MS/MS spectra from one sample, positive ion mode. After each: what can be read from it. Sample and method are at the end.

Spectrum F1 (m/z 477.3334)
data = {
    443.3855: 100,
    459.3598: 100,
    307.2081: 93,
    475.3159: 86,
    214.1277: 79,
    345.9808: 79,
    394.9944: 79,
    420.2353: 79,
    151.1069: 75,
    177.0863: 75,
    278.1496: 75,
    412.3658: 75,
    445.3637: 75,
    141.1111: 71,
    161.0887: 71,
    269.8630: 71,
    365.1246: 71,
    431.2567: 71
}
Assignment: Best ion formula, uncertain: C30H46NaO3+. Another ion of the same compound would help confirm this. It comes off at 8.5 min.

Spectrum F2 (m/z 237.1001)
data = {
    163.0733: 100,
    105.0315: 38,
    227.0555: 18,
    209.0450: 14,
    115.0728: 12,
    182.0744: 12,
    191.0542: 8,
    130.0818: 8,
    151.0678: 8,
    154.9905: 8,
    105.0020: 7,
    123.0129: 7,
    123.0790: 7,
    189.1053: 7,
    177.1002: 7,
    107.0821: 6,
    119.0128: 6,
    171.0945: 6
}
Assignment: Best ion formula, uncertain: C10H18KN2O2+. Another ion of the same compound would help confirm this. It comes off at 4.2 min.
Peak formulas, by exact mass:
105.0315 = C7H5O+
107.0821 = C3H11N2O2+
123.0790 = C8H11O+

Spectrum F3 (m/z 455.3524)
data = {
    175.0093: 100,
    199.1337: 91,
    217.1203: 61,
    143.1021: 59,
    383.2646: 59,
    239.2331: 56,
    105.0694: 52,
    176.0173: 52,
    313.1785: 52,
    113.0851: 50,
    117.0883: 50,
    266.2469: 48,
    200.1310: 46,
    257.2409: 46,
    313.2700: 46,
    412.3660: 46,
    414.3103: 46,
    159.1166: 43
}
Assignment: Best ion formula, uncertain: C30H47O3+. Another ion of the same compound would help confirm this. It comes off at 7.9 min.

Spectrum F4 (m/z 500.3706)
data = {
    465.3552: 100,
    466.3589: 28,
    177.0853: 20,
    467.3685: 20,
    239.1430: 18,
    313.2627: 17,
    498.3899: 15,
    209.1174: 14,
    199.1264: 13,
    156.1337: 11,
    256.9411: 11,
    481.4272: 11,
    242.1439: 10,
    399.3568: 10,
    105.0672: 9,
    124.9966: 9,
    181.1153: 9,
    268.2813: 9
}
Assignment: Best ion formula, uncertain: C26H55KNO5+. Another ion of the same compound would help confirm this. It comes off at 8.2 min.

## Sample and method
Organism: Homo sapiens
Mass spectrometer: maXis
Sample metadata: material: skin swab
Project: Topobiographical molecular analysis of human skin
